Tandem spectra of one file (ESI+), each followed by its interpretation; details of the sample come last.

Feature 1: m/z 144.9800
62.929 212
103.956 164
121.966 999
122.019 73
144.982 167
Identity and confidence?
Likely inorganic or metal-containing ion. Eluted at 3.6 min.

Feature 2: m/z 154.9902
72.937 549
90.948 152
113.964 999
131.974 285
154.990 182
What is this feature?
Likely inorganic or metal-containing ion. Eluted at 3.8 min.

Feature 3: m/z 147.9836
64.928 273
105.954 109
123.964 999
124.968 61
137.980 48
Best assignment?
Likely inorganic or metal-containing ion. Eluted at 3.9 min.

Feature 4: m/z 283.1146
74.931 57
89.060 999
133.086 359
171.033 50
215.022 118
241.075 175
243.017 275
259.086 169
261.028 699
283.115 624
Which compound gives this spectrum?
Tentative composition C12H20NaO6+. The call may need more than this one scan. Eluted at 3.7 min.

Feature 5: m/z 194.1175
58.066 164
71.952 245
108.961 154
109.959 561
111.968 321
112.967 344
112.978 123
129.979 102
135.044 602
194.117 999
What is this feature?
Ion formula C11H16NO2+; adduct and structure open. This scan alone may not settle the call. Some main peaks are unassigned, so the spectrum may be mixed. Eluted at 3.9 min.

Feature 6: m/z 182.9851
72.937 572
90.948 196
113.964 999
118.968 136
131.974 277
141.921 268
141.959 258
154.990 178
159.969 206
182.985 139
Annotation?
Likely inorganic or metal-containing ion. Eluted at 3.9 min.

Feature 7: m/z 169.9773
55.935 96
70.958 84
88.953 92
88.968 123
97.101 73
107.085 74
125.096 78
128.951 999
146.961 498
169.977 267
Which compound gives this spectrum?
Likely inorganic or metal-containing ion. Eluted at 3.4 min.

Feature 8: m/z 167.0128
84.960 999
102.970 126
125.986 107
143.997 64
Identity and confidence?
Likely inorganic or metal-containing ion. Eluted at 3.7 min.

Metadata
Source: Mus musculus
Instrument: Q Exactive
Preparation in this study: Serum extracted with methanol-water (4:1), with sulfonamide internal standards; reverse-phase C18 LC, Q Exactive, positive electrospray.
Extract: methanol-water (4:1)
Method: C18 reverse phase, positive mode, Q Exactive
Strain: C57BL/6N
Material: serum
Treatment: sleep deprivation
Dataset: ONR Primary - plasma
